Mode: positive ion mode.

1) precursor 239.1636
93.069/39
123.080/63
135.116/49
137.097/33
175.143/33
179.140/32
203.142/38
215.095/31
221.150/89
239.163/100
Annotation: Ion formula probably C14H23O3+. Much of the strong signal is not assigned to this ion. Retention time: 3.5 min.

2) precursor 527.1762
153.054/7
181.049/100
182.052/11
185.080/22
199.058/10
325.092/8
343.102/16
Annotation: Tentatively COc1cc(C(=O)OCC2OC(Oc3cc(OC)c(OC)c(OC)c3)C(O)C(O)C2O)cc(OC)c1O or a related isomer (C24H30O13, [M+H]+). Likely class: Tannins. Retention time: 3.6 min.
Annotated peaks: m/z 343.102 C15H19O9+ (loss of C9H12O4); m/z 325.092 C15H17O8+; m/z 185.080 C9H13O4+; m/z 181.049 C9H9O4+; m/z 153.054 C8H9O3+
Structure candidates for C24H30O13 [M+H]+, most likely first: COc1cc(C(=O)OCC2OC(Oc3cc(OC)c(OC)c(OC)c3)C(O)C(O)C2O)cc(OC)c1O (12%); COc1cc(OC)c(OC2OC(COC(=O)c3cc(OC)c(O)c(OC)c3)C(O)C(O)C2O)c(OC)c1 (in silico) (4%); other (84%)

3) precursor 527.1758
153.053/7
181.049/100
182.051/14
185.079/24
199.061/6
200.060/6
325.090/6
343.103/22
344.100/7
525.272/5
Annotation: Composition C24H31O13+; not identified further. This scan alone may not settle the call. Retention time: 3.6 min.
Annotated peaks: m/z 343.103 C15H19O9+ (loss of C9H12O4); m/z 325.090 C15H17O8+; m/z 199.061 C9H11O5+; m/z 181.049 C9H9O4+
Structure candidates for C24H30O13 [M+H]+, most likely first: COc1cc(C(=O)OCC2OC(Oc3cc(OC)c(OC)c(OC)c3)C(O)C(O)C2O)cc(OC)c1O (12%); other (88%)

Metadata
Listed for the study as a whole: Homo sapiens, environmental samples
Instrument: maXis
Preparation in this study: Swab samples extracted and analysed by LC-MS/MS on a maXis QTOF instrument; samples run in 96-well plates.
Material: house wall surface
Study: Amazon skin and environmental samples
Keywords: Amazon, skin, environment
Repository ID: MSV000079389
